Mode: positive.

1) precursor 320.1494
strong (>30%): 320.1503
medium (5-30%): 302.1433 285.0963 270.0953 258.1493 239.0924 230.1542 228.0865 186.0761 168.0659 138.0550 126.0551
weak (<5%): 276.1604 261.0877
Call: Best ion formula, uncertain: C17H22NO5+. Retention 3.3 min.
Peak formulas, by exact mass: 320.1503 = C17H22NO5+ precursor; 276.1604 = C16H22NO3+ (CO2 lost); 258.1493 = C16H20NO2+ (CH2O3 lost); 239.0924 = C12H15O5+ (C5H7N lost); 230.1542 = C15H20NO+ (C2H2O4 lost); 228.0865 = C10H14NO5+ (C7H8 lost); 186.0761 = C8H12NO4+; 168.0659 = C8H10NO3+; 138.0550 = C7H8NO2+; 126.0551 = C6H8NO2+

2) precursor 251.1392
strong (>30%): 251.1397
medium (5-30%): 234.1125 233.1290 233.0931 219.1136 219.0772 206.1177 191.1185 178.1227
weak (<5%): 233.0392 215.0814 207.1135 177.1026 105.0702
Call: C13H19N2O3+; most likely C13H18N2O3 as [M+H]+. No structure assigned. Retention 3.3 min.
Ranked candidates for C13H18N2O3 [M+H]+: Heptabarb, CCC1(C2=CCCCCC2)C(=O)NC(=O)NC1=O (39%); Cladosin C (major tautomer), CC(C)=C1NC(=O)C(C(=N)C=CCC(C)O)=C1O (19%); other (42%)
Peak formulas, by exact mass: 251.1397 = C13H19N2O3+ precursor; 234.1125 = C13H16NO3+ (NH3 lost); 233.1290 = C13H17N2O2+ (H2O lost); 219.1136 = C12H15N2O2+ (CH4O lost); 207.1135 = C11H15N2O2+ (C2H4O lost); 206.1177 = C12H16NO2+ (CH3NO lost); 191.1185 = C11H15N2O+ (C2H4O2 lost); 178.1227 = C11H16NO+ (C2H3NO2 lost); 177.1026 = C10H13N2O+ (C3H6O2 lost); 105.0702 = C8H9+

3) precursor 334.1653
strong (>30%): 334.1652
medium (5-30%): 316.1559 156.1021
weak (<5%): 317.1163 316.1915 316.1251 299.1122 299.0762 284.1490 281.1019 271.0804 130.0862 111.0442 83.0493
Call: Precursor loses H2O to 316.1559. Small ions: 156.1021 C8H14NO2+, 130.0862 C6H12NO2+, 111.0442 C6H7O2+, 83.0493 C5H7O+. Retention 3.3 min.

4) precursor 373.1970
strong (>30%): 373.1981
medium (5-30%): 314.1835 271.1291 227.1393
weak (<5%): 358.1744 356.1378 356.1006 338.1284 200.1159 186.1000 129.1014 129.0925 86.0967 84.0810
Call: Candidate ion formulas, none certain: C17H29N2O7+ (67% of fragment height). Precursor loses C6H10O4 to 227.1393. Small ions: 86.0967 C5H12N+, 84.0810 C5H10N+. Retention 3.4 min.

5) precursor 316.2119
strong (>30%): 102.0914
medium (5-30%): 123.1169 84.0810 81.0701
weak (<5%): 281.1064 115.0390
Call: C16H30NO5+; most likely C16H29NO5 as [M+H]+. No structure assigned. Retention 3.4 min.
Peak formulas, by exact mass: 123.1169 = C9H15+; 115.0390 = C5H7O3+; 102.0914 = C5H12NO+; 84.0810 = C5H10N+; 81.0701 = C6H9+

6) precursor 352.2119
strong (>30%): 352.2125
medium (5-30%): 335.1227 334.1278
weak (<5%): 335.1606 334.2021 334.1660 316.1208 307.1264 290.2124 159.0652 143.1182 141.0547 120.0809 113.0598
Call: Best ion formula, uncertain: C19H30NO5+. Retention 3.4 min.

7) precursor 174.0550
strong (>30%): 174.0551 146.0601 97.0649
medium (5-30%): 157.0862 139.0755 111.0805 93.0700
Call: Tentatively 2-quinolinecarboxylic acid, O=C(O)c1ccc2ccccc2n1 or a related isomer (C10H7NO2, [M+H]+). Retention 3.4 min.

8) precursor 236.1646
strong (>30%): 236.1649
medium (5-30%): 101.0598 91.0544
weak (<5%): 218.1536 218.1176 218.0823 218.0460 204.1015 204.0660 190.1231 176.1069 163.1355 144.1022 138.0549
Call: Composition C14H22NO2+; not identified further. Retention 3.4 min.
Ranked candidates: benzyl-(4-methoxy-4-oxobutyl)-dimethylazanium, COC(=O)CCC[N+](C)(C)Cc1ccccc1 as [M]+ (24%); 5-(1-phenylpropan-2-ylamino)pentanoic acid, CC(Cc1ccccc1)NCCCCC(=O)O as [M+H]+ (5%); other (71%)
Peak formulas, by exact mass: 236.1649 = C14H22NO2+ precursor; 218.1536 = C14H20NO+ (H2O lost); 190.1231 = C12H16NO+ (C2H6O lost); 176.1069 = C11H14NO+ (C3H8O lost); 163.1355 = C11H17N+•; 144.1022 = C7H14NO2+ (C7H8 lost); 138.0549 = C7H8NO2+ (C7H14 lost); 101.0598 = C5H9O2+; 91.0544 = C7H7+

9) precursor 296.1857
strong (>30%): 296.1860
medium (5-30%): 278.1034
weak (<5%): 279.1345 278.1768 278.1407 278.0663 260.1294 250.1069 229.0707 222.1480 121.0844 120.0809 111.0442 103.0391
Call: Best ion formula, uncertain: C16H26NO4+. A better scan would help confirm this. Retention 3.4 min.

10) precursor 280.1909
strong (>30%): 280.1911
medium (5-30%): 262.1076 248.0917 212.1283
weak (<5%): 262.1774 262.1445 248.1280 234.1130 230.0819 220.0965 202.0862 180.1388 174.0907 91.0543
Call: Best ion formula, uncertain: C16H26NO3+. Retention 3.5 min.

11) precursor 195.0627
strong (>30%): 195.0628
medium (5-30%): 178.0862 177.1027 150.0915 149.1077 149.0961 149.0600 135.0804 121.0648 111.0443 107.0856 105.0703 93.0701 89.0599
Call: C8H12NaO4+; most likely C8H12O4 as [M+Na]+. No structure assigned. Retention 3.5 min.

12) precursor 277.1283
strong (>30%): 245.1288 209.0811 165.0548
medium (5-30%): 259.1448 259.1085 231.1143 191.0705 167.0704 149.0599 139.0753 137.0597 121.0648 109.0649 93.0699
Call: C12H21O7+; most likely C12H20O7 as [M+H]+. No structure assigned. Retention 3.5 min.
Peak formulas, by exact mass: 209.0811 = C11H13O4+ (CH8O3 lost); 191.0705 = C11H11O3+ (CH10O4 lost); 167.0704 = C9H11O3+; 165.0548 = C9H9O3+; 149.0599 = C9H9O2+; 139.0753 = C8H11O2+; 137.0597 = C8H9O2+; 121.0648 = C8H9O+; 109.0649 = C7H9O+; 93.0699 = C7H9+

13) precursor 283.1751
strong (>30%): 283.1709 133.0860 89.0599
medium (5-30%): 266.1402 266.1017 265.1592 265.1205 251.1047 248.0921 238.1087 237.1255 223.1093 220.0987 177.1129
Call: Small ions: 133.0860 C6H13O3+, 89.0599 C4H9O2+. Commonly read as 133.0860 (polyethylene glycol unit), 89.0599 (polyethylene glycol unit), though other structures fit. Retention 3.5 min.

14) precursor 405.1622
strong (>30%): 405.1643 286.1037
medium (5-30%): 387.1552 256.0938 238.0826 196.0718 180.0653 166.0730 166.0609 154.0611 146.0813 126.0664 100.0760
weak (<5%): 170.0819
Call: Candidate ion formulas, none certain: C15H25N4O9+ (91% of fragment height). Small ions: 170.0819 C8H12NO3+, 166.0609 C7H8N3O2+, 154.0611 C6H8N3O2+, 146.0813 C6H12NO3+, 126.0664 C5H8N3O+, 100.0760 C5H10NO+. Retention 3.5 min.

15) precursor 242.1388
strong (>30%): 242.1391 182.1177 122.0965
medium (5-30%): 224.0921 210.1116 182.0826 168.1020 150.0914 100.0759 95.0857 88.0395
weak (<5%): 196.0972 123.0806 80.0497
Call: Tentatively C=C(C)C1CNC(C(=O)OC)C1CC(=O)OC (C12H19NO4, [M+H]+). Class: Carboxylic acids and derivatives. Retention 3.5 min.
Ranked candidates for C12H19NO4 [M+H]+: C=C(C)C1CNC(C(=O)OC)C1CC(=O)OC (62%); other (38%)
Peak formulas, by exact mass: 242.1391 = C12H20NO4+ precursor; 196.0972 = C10H14NO3+ (C2H6O lost); 182.1177 = C10H16NO2+ (C2H4O2 lost); 168.1020 = C9H14NO2+ (C3H6O2 lost); 150.0914 = C9H12NO+ (C3H8O3 lost); 123.0806 = C8H11O+; 122.0965 = C8H12N+; 100.0759 = C5H10NO+; 95.0857 = C7H11+; 88.0395 = C3H6NO2+; 80.0497 = C5H6N+

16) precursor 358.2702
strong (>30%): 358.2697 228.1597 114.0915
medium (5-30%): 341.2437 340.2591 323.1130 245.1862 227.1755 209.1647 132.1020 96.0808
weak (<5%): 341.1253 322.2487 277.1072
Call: Tentatively 6-[6-(6-aminohexanoylamino)hexanoylamino]hexanoic acid, NCCCCCC(=O)NCCCCCC(=O)NCCCCCC(=O)O (C18H35N3O4, [M+H]+). Retention 3.6 min.
Ranked candidates for C18H35N3O4 [M+H]+: 6-[6-(6-aminohexanoylamino)hexanoylamino]hexanoic acid, NCCCCCC(=O)NCCCCCC(=O)NCCCCCC(=O)O (53%); other (47%)
Peak formulas, by exact mass: 358.2697 = C18H36N3O4+ precursor; 341.2437 = C18H33N2O4+ (NH3 lost); 340.2591 = C18H34N3O3+ (H2O lost); 322.2487 = C18H32N3O2+ (2 H2O lost); 245.1862 = C12H25N2O3+; 228.1597 = C12H22NO3+; 227.1755 = C12H23N2O2+; 209.1647 = C12H21N2O+; 132.1020 = C6H14NO2+; 114.0915 = C6H12NO+; 96.0808 = C6H10N+

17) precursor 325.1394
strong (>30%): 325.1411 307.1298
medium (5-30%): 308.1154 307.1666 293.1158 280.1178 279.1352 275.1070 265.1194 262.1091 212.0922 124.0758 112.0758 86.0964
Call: Best ion formula, uncertain: C15H21N2O6+. Retention 3.6 min.
Peak formulas, by exact mass: 325.1411 = C15H21N2O6+ precursor; 307.1298 = C15H19N2O5+ (H2O lost); 280.1178 = C14H18NO5+ (CH3NO lost); 265.1194 = C13H17N2O4+ (C2H4O2 lost); 212.0922 = C10H14NO4+; 124.0758 = C7H10NO+; 112.0758 = C6H10NO+; 86.0964 = C5H12N+

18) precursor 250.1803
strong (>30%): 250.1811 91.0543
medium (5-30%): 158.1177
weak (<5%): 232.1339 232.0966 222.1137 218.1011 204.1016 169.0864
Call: Best ion formula, uncertain: C15H24NO2+. Another ion of the same compound would help confirm this. Retention 3.6 min.
Peak formulas, by exact mass: 250.1811 = C15H24NO2+ precursor; 158.1177 = C8H16NO2+ (C7H8 lost); 91.0543 = C7H7+

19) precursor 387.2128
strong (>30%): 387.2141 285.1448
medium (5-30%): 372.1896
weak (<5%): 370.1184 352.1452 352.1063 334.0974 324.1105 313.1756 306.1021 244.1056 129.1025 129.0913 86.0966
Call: Candidate ion formulas, none certain: C18H31N2O7+ (57% of fragment height). Small ions: 129.1025 C6H13N2O+, 129.0913 C7H13O2+, 86.0966 C5H12N+. Retention 3.7 min.

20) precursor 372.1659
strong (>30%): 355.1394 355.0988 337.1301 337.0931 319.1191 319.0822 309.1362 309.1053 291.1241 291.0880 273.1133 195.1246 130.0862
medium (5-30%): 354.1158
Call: Composition C17H26NO8+; not identified further. Retention 3.7 min.

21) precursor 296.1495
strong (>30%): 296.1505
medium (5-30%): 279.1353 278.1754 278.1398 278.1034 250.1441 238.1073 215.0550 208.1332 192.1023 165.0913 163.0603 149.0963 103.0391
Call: C15H22NO5+; most likely C15H21NO5 as [M+H]+. No structure assigned. Retention 3.7 min.
Peak formulas, by exact mass: 296.1505 = C15H22NO5+ precursor; 278.1398 = C15H20NO4+ (H2O lost); 250.1441 = C14H20NO3+ (CH2O2 lost); 238.1073 = C12H16NO4+ (C3H6O lost); 208.1332 = C12H18NO2+ (C3H4O3 lost); 192.1023 = C11H14NO2+; 165.0913 = C10H13O2+; 163.0603 = C6H11O5+; 149.0963 = C10H13O+; 103.0391 = C4H7O3+

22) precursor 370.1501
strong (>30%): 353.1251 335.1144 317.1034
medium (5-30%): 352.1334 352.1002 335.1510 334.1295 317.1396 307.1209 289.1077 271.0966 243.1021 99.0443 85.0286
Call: Precursor loses 2 H2O to 334.1295. Small ions: 99.0443 C5H7O2+, 85.0286 C4H5O2+. Retention 3.7 min.

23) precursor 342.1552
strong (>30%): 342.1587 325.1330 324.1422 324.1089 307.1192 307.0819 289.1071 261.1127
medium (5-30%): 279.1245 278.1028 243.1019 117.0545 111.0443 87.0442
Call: Precursor loses H2O + NH3 to 307.1192. Small ions: 117.0545 C5H9O3+, 111.0443 C6H7O2+, 87.0442 C4H7O2+. Retention 3.7 min.

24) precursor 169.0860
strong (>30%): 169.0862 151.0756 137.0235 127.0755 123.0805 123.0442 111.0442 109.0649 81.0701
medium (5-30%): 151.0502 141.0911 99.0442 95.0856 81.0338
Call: C9H13O3+; most likely C9H12O3 as [M+H]+. No structure assigned. Retention 3.7 min.
Ranked candidates for C9H12O3 [M+H]+: 3-methyl-4,7-dioxooct-2-enal, CC(=O)CCC(=O)C(C)=CC=O (6%); 3-acetyl-4-methylhex-3-ene-2,5-dione, CC(=O)C(C)=C(C(C)=O)C(C)=O (5%); 4-acetylhept-3-ene-2,6-dione, CC(=O)C=C(CC(C)=O)C(C)=O (4%); CC(=O)C1=C(C)OC2OCCC12 (4%); other (81%)
Peak formulas, by exact mass: 169.0862 = C9H13O3+ precursor; 151.0756 = C9H11O2+ (H2O lost); 141.0911 = C8H13O2+ (CO lost); 127.0755 = C7H11O2+ (C2H2O lost); 123.0805 = C8H11O+ (CH2O2 lost); 123.0442 = C7H7O2+ (C2H6O lost); 111.0442 = C6H7O2+ (C3H6O lost); 109.0649 = C7H9O+ (C2H4O2 lost); 99.0442 = C5H7O2+ (C4H6O lost); 95.0856 = C7H11+ (C2H2O3 lost); 81.0701 = C6H9+ (C3H4O3 lost); 81.0338 = C5H5O+ (C4H8O2 lost)

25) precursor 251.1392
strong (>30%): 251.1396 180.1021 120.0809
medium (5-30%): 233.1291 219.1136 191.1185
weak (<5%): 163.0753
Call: Tentatively COC(=O)C(Cc1ccccc1)NC(=O)C(C)N or a related isomer (C13H18N2O3, [M+H]+). Class: Carboxylic acids and derivatives. Retention 3.8 min.
Ranked candidates for C13H18N2O3 [M+H]+: COC(=O)C(Cc1ccccc1)NC(=O)C(C)N (63%); other (37%)
Peak formulas, by exact mass: 251.1396 = C13H19N2O3+ precursor; 233.1291 = C13H17N2O2+ (H2O lost); 219.1136 = C12H15N2O2+ (CH4O lost); 191.1185 = C11H15N2O+ (C2H4O2 lost); 180.1021 = C10H14NO2+ (C3H5NO lost); 163.0753 = C10H11O2+ (C3H8N2O lost); 120.0809 = C8H10N+

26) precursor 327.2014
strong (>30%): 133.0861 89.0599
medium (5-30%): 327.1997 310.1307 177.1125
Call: Tentatively heptaethylene glycol, OCCOCCOCCOCCOCCOCCOCCO or a related isomer (C14H30O8, [M+H]+). Retention 3.8 min.
Ranked candidates for C14H30O8 [M+H]+: heptaethylene glycol, OCCOCCOCCOCCOCCOCCOCCO (14%); other (86%)
Peak formulas, by exact mass: 327.1997 = C14H31O8+ precursor; 177.1125 = C8H17O4+; 133.0861 = C6H13O3+; 89.0599 = C4H9O2+

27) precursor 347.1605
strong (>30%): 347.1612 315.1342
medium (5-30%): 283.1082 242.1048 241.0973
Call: Tentatively COc1cc(-c2nc3c(n2O)C(=O)CC(C)(C)C3)cc(OC)c1OC or a related isomer (C18H22N2O5, [M+H]+). Retention 3.8 min.
Peak formulas, by exact mass: 347.1612 = C18H23N2O5+ precursor; 315.1342 = C17H19N2O4+ (CH4O lost); 283.1082 = C16H15N2O3+ (C2H8O2 lost); 241.0973 = C14H13N2O2+

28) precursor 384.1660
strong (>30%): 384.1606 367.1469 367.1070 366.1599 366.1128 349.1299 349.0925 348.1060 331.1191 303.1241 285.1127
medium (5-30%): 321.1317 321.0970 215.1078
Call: Precursor loses H2O + NH3 to 349.1299. Retention 3.8 min.

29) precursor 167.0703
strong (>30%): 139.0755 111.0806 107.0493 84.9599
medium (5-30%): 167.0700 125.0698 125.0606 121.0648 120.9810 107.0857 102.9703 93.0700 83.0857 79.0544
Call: Composition C9H11O3+; not identified further. Retention 3.8 min.
Peak formulas, by exact mass: 167.0700 = C9H11O3+ precursor; 139.0755 = C8H11O2+ (CO lost); 125.0606 = C7H9O2+ (C2H2O lost); 121.0648 = C8H9O+ (CH2O2 lost); 111.0806 = C7H11O+ (C2O2 lost); 107.0493 = C7H7O+ (C2H4O2 lost); 93.0700 = C7H9+ (C2H2O3 lost); 83.0857 = C6H11+ (C3O3 lost); 79.0544 = C6H7+ (C3H4O3 lost)

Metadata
Mass spectrometer: Q Exactive
Preparation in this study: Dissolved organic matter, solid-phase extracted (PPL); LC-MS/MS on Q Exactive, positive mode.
Run details: material: dissolved organic matter; method: Q Exactive, positive mode, MS2
Title: DOM Interlab-LCMS Lab1
